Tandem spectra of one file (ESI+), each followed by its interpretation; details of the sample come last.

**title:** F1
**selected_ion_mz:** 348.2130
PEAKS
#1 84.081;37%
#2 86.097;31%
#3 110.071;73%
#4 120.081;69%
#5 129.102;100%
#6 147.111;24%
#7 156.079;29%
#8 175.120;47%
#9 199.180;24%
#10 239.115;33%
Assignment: Small ions: 120.081 C8H10N+, 86.097 C5H12N+, 84.081 C5H10N+. RT 237 s.

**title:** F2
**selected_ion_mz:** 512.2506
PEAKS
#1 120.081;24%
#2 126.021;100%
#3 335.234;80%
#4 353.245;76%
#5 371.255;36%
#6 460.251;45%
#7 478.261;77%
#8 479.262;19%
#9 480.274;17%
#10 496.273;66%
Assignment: Best ion formula, uncertain: C26H42NO5S2+. RT 259 s.
Peaks: 478.261 C26H40NO5S+ loss of H2S; 353.245 C24H33O2+ loss of C2H9NO3S2; 126.021 C2H8NO3S+; 120.081 C8H10N+

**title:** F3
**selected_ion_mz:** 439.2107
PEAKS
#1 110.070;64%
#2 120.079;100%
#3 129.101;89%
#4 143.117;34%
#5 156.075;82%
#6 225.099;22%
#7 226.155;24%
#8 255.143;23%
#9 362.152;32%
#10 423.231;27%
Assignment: Small ions: 110.070 C5H8N3+. RT 233 s.

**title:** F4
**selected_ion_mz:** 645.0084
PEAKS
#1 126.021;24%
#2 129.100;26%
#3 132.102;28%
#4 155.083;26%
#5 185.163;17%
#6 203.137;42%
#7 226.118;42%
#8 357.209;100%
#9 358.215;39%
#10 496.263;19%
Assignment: Unknown. RT 263 s.

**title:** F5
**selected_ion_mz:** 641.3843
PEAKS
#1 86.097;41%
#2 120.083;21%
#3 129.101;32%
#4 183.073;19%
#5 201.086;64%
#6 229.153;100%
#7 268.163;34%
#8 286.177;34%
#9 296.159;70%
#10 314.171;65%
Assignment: Best ion formula, uncertain: C30H53N6O9+. RT 255 s.
Peaks: 314.171 C14H24N3O5+; 286.177 C13H24N3O4+; 86.097 C5H12N+

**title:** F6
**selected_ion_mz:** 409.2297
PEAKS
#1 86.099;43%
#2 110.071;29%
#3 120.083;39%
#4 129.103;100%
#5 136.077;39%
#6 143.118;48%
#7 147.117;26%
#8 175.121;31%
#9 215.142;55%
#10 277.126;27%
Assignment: Small ions: 147.117 C11H15+. RT 239 s.

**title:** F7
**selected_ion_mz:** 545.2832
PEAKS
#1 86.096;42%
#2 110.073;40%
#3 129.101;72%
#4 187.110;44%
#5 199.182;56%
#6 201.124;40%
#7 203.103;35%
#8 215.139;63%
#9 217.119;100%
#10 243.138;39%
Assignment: Small ions: 86.096 C5H12N+. RT 230 s.

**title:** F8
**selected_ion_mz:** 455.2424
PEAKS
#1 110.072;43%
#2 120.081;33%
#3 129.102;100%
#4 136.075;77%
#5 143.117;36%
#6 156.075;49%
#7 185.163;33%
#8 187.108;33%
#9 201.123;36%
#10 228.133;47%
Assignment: Small ions: 120.081 C8H10N+. RT 228 s.

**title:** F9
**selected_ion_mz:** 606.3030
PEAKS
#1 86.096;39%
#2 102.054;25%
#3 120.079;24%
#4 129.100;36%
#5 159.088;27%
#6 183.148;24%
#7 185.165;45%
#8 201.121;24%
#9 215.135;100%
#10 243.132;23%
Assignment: Small ions: 102.054 C4H8NO2+, 86.096 C5H12N+. RT 262 s.

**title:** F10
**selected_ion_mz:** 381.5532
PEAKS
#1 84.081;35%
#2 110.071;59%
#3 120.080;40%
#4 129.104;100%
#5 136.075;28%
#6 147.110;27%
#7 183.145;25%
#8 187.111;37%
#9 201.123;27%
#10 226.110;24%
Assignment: Small ions: 120.080 C8H10N+, 84.081 C5H10N+. RT 238 s.

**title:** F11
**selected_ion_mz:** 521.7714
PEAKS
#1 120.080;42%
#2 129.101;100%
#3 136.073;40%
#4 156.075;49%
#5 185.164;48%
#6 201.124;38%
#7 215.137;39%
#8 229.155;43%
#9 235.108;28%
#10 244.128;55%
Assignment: No confident match or formula. RT 231 s.

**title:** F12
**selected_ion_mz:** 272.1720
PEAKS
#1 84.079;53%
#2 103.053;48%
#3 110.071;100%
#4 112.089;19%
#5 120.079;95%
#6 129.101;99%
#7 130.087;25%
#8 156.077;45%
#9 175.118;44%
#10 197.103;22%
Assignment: Not annotated. RT 227 s.

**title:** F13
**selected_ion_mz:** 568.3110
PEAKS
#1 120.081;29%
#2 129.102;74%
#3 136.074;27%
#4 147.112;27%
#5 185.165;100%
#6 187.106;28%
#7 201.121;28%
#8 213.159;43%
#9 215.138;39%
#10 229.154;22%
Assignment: Small ions: 147.112 C6H15N2O2+, 120.081 C8H10N+. RT 237 s.

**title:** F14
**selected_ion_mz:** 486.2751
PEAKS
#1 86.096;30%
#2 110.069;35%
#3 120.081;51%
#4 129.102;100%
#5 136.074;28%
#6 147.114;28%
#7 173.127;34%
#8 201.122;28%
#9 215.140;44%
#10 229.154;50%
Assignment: Small ions: 120.081 C8H10N+, 86.096 C5H12N+. RT 238 s.

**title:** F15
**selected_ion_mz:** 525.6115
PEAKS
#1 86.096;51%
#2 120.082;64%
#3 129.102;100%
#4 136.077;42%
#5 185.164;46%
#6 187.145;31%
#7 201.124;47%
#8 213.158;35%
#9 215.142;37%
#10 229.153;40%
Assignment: Small ions: 86.096 C5H12N+. RT 240 s.

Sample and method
Sample origin: Mus musculus
Acquired on: maXis
Extract: methanol-water (7:3)
Treatment: gavage of Tyrosocholic acid
Background: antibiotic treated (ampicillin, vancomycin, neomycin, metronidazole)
Health: healthy
Material: duodenum
Method: C18 reverse phase, ESI positive, maXis Impact HD
Data set: Antibiotic Mice All Tissue
Tags: Antibiotics, Bile Acids, Mice tissue
Accession: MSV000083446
